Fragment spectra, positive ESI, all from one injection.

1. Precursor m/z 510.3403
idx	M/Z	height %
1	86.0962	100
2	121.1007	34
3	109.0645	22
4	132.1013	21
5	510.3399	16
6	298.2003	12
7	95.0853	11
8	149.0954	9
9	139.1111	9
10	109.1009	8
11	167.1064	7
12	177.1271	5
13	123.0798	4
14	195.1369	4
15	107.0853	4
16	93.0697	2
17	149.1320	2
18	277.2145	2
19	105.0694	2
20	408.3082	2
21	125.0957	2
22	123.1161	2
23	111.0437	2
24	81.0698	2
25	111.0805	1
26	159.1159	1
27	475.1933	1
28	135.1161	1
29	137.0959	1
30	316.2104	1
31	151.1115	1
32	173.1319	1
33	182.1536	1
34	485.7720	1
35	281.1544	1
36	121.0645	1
Best ion formula, uncertain: C28H48NO7+. (p = 0.85). Observed at 6.5 min.
Fragment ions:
- 86.0962: C5H12N+
- 95.0853: C7H11+
- 107.0853: C8H11+
- 109.0645: C7H9O+
- 109.1009: C8H13+
- 121.1007: C9H13+
- 123.0798: C8H11O+
- 132.1013: C6H14NO2+
- 139.1111: C9H15O+
- 149.0954: C10H13O+
- 167.1064: C10H15O2+
- 177.1271: C12H17O+
- 195.1369: C12H19O2+
- 298.2003: C16H28NO4+
- 510.3399: C28H48NO7+ precursor

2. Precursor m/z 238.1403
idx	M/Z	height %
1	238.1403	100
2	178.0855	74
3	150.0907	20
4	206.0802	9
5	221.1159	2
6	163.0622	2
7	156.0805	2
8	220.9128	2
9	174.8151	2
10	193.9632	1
Ion formula C11H21NNaO3+; adduct and structure open. This ion alone may not settle the call. Observed at 5.8 min.

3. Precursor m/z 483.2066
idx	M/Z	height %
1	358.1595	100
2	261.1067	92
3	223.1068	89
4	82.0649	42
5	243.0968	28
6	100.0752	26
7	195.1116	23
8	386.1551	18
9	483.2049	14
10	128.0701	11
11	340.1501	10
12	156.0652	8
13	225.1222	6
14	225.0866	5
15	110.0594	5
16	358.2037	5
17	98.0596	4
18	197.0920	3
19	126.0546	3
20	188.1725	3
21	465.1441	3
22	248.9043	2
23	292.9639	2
Low-mass fragments fit 156.0652 C7H10NO3+, 128.0701 C6H10NO2+, 100.0752 C5H10NO+, 82.0649 C5H8N+. Ranked ion formulas (unconfirmed): C21H31N4O9+, score 0.14. Observed at 3.3 min.

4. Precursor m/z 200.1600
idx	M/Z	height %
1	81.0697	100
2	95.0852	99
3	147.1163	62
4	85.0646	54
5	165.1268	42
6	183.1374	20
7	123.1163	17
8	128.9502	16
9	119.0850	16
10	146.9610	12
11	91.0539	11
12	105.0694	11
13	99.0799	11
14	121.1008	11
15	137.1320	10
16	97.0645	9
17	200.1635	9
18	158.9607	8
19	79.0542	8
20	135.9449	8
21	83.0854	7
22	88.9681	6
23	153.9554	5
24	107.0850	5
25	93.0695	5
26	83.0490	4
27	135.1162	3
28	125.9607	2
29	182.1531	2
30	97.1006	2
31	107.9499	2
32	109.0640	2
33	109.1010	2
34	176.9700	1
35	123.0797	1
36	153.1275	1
Unknown. Observed at 6.2 min.

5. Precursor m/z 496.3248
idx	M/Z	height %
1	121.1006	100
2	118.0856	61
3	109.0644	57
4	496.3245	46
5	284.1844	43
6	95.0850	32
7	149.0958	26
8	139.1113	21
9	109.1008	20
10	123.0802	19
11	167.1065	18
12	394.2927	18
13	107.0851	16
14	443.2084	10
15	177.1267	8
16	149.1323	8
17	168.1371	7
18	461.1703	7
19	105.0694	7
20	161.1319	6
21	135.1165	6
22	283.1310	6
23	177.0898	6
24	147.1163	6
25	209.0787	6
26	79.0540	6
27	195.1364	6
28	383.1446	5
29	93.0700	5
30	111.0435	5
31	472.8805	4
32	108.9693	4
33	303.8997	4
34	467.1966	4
Best ion formula, uncertain: C27H46NO7+. (p = 0.76). Observed at 6.2 min.
Fragment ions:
- 79.0540: C6H7+
- 93.0700: C7H9+
- 95.0850: C7H11+
- 105.0694: C8H9+
- 107.0851: C8H11+
- 109.0644: C7H9O+
- 109.1008: C8H13+
- 111.0435: C6H7O2+
- 118.0856: C5H12NO2+
- 121.1006: C9H13+
- 123.0802: C8H11O+
- 135.1165: C10H15+
- 139.1113: C9H15O+
- 147.1163: C11H15+
- 149.0958: C10H13O+
- 149.1323: C11H17+
- 161.1319: C12H17+
- 167.1065: C10H15O2+
- 168.1371: C10H18NO+
- 177.0898: C11H13O2+
- 177.1267: C12H17O+
- 195.1364: C12H19O2+
- 284.1844: C15H26NO4+
- 394.2927: C23H40NO4+ (C4H6O3 lost)
- 496.3245: C27H46NO7+ precursor

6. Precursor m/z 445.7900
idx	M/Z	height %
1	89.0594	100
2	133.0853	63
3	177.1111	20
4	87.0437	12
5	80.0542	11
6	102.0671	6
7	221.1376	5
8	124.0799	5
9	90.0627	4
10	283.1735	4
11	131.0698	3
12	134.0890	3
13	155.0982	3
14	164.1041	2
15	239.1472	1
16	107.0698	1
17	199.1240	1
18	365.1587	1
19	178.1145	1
Low-mass fragments fit 133.0853 C6H13O3+, 89.0594 C4H9O2+, 87.0437 C4H7O2+. Commonly read as 133.0853 (polyethylene glycol unit), 89.0594 (polyethylene glycol unit), though other structures fit. Observed at 5.3 min.

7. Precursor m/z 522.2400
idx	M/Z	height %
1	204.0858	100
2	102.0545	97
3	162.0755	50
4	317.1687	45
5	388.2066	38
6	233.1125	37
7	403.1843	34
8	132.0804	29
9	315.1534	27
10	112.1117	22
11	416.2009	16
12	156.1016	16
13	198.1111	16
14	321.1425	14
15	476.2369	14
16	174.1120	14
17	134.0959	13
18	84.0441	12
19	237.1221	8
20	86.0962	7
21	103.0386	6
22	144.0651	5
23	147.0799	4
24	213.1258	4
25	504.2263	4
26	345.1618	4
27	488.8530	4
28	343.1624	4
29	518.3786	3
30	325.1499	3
Low-mass fragments fit 174.1120 C8H16NO3+, 162.0755 C6H12NO4+, 156.1016 C8H14NO2+, 144.0651 C6H10NO3+, 134.0959 C9H12N+, 132.0804 C9H10N+, 112.1117 C7H14N+, 103.0386 C4H7O3+, 102.0545 C4H8NO2+, 86.0962 C5H12N+, 84.0441 C4H6NO+. Observed at 6.6 min.

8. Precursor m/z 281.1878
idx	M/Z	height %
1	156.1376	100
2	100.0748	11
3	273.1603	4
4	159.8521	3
Best ion formula, uncertain: C12H29N2O3S+. (p = 0.52). Observed at 8.7 min.
Fragment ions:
- 100.0748: C5H10NO+ (C7H19NO2S lost)
- 156.1376: C9H18NO+ (C3H11NO2S lost)

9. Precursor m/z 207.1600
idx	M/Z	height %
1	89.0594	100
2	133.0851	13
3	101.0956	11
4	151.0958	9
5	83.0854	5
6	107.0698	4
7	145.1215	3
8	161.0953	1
Low-mass fragments fit 133.0851 C6H13O3+, 101.0956 C6H13O+, 89.0594 C4H9O2+. Commonly read as 89.0594 (polyethylene glycol unit), though other structures fit. Observed at 5.2 min.

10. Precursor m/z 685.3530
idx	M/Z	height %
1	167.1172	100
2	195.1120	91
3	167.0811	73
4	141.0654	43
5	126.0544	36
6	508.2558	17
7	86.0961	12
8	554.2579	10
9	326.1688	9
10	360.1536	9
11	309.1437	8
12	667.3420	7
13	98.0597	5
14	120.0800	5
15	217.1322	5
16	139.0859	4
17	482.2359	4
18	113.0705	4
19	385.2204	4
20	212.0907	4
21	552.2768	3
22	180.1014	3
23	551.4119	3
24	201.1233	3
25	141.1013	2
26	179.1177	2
Best ion formula, uncertain: C34H49N6O9+. (p = 0.58). Observed at 6.6 min.
Fragment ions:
- 86.0961: C5H12N+
- 98.0597: C5H8NO+
- 120.0800: C8H10N+
- 126.0544: C6H8NO2+
- 139.0859: C7H11N2O+
- 141.0654: C6H9N2O2+
- 167.0811: C8H11N2O2+
- 167.1172: C9H15N2O+
- 195.1120: C10H15N2O2+
- 217.1322: C13H17N2O+
- 326.1688: C15H24N3O5+
- 360.1536: C18H22N3O5+
- 508.2558: C32H34N3O3+ (C2H15N3O6 lost)
- 554.2579: C28H36N5O7+ (C6H13NO2 lost)
- 667.3420: C34H47N6O8+ (H2O lost)

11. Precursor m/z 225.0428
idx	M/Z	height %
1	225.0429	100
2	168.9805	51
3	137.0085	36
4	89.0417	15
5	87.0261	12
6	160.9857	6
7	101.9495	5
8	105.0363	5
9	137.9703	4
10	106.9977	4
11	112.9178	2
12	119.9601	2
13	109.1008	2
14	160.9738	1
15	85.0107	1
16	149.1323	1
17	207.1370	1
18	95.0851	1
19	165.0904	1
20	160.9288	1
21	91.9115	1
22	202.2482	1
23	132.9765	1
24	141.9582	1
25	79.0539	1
Best ion formula, uncertain: C8H17OS3+. (p = 0.68). Observed at 7.1 min.
Fragment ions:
- 87.0261: C4H7S+ (C4H10OS2 lost)
- 89.0417: C4H9S+ (C4H8OS2 lost)
- 105.0363: C4H9OS+ (C4H8S2 lost)
- 106.9977: C3H7S2+ (C5H10OS lost)
- 137.0085: C4H9OS2+ (C4H8S lost)
- 168.9805: C4H9OS3+ (C4H8 lost)
- 225.0429: C8H17OS3+ precursor
Structure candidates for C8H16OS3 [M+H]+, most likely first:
- CC1(C)CS(=O)CC(C)(C)SS1 (in silico): 8%
- Foetisulfide A, CCC(C)SSCC=C[S+](C)[O-]: 5%
- CC1(C)CS(=O)C(C)(C)CSS1 (in silico): 4%
- CC1(C)CSSCC(C)(C)S1=O (in silico): 3%
- something else: 80%

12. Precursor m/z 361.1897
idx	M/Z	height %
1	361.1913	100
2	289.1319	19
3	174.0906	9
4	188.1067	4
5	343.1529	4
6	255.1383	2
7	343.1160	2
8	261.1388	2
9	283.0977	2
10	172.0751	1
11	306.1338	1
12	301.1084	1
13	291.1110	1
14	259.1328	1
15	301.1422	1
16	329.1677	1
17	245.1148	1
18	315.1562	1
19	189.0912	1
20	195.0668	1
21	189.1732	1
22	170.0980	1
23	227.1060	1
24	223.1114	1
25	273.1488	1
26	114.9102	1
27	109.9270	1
Best ion formula, uncertain: C23H25N2O2+. (p = 0.62). Observed at 5.5 min.
Fragment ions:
- 172.0751: C11H10NO+ (C12H15NO lost)
- 174.0906: C11H12NO+ (C12H13NO lost)
- 188.1067: C12H14NO+ (C11H11NO lost)
- 189.0912: C12H13O2+ (C11H12N2 lost)
- 223.1114: C16H15O+ (C7H10N2O lost)
- 227.1060: C15H15O2+ (C8H10N2 lost)
- 289.1319: C19H17N2O+ (C4H8O lost)
- 291.1110: C18H15N2O2+ (C5H10 lost)
- 361.1913: C23H25N2O2+ precursor
Structure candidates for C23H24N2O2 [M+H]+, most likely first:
- COc1ccc2c(c1)C1=NN(C(C)=CC(C)=O)C(c3ccccc3)C1CC2: 10%
- COc1ccc2c3c([nH]c2c1)C(C=C1C=C(C(C)C)C(=O)C=C1C)=NCC3: 4%
- COc1ccc2c(c1)CCC1C2=NN(C(C)=CC(C)=O)C1c1ccccc1: 4%
- something else: 82%

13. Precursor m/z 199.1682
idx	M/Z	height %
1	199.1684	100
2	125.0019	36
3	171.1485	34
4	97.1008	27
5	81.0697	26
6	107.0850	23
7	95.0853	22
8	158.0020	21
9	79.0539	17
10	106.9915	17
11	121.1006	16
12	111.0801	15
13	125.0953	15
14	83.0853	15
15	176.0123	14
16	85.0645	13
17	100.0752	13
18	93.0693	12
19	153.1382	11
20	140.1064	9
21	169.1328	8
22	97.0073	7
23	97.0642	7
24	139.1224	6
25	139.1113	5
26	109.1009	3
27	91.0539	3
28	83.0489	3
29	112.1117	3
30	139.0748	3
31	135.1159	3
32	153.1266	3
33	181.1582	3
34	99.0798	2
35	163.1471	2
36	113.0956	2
Ion formula C12H23O2+; adduct and structure open. (p = 1.00). Observed at 5.4 min.
Fragment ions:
- 79.0539: C6H7+ (C6H16O2 lost)
- 81.0697: C6H9+ (C6H14O2 lost)
- 83.0489: C5H7O+ (C7H16O lost)
- 83.0853: C6H11+ (C6H12O2 lost)
- 85.0645: C5H9O+ (C7H14O lost)
- 91.0539: C7H7+ (C5H16O2 lost)
- 93.0693: C7H9+ (C5H14O2 lost)
- 95.0853: C7H11+ (C5H12O2 lost)
- 97.0642: C6H9O+ (C6H14O lost)
- 97.1008: C7H13+ (C5H10O2 lost)
- 99.0798: C6H11O+ (C6H12O lost)
- 107.0850: C8H11+ (C4H12O2 lost)
- 109.1009: C8H13+ (C4H10O2 lost)
- 111.0801: C7H11O+ (C5H12O lost)
- 113.0956: C7H13O+ (C5H10O lost)
- 121.1006: C9H13+ (C3H10O2 lost)
- 125.0953: C8H13O+ (C4H10O lost)
- 135.1159: C10H15+ (C2H8O2 lost)
- 139.1113: C9H15O+ (C3H8O lost)
- 153.1266: C10H17O+ (C2H6O lost)
- 163.1471: C12H19+ (2 H2O lost)
- 181.1582: C12H21O+ (H2O lost)
- 199.1684: C12H23O2+ precursor
Structure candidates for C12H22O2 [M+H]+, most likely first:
- 7-Hexyloxepan-2-one, CCCCCCC1CCCCC(=O)O1: 24%
- gamma-Dodecalactone, CCCCCCCCC1CCC(=O)O1: 5%
- something else: 71%

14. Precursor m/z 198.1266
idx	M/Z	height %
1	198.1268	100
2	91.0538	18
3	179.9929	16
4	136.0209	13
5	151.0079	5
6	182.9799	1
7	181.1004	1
Ion formula C14H16N+; adduct and structure open. Observed at 5.4 min.

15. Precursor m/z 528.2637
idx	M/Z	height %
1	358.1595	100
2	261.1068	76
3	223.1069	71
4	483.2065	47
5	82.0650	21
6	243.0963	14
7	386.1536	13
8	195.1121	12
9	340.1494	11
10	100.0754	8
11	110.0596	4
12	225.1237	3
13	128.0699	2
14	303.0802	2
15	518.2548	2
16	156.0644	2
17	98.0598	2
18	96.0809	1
Precursor loses C2H7N to 483.2065. Low-mass fragments fit 100.0754 C5H10NO+, 82.0650 C5H8N+. Observed at 3.3 min.

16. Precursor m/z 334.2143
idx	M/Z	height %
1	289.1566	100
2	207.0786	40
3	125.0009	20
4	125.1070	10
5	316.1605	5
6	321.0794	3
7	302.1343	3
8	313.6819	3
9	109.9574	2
Precursor loses C2H7N to 289.1566. Ranked ion formulas (unconfirmed): C15H32N3O3S+, score 0.75. If right, neutral C15H31N3O3S, [M+H]+. If C15H32N3O3S+: peaks explained: 289.1566 C13H25N2O3S+, 207.0786 C7H15N2O3S+, 125.1070 C7H13N2+. Observed at 7.1 min.

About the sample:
Source given for the study: environmental samples
MS platform: Q Exactive
Study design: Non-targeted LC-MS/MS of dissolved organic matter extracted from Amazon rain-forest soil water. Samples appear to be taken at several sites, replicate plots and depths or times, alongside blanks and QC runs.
Preparation in this study: Soil water solid phase extraction (PPL), eluted with methanol; reverse phase C18 LC-MS/MS, Q Exactive, positive electrospray.
Sample: material: soil dissolved organic matter; extract: solid phase extraction (PPL), methanol; method: C18 reverse phase, positive mode, Q Exactive; setting: Amazon rain-forest soil
Title: Soil DOM
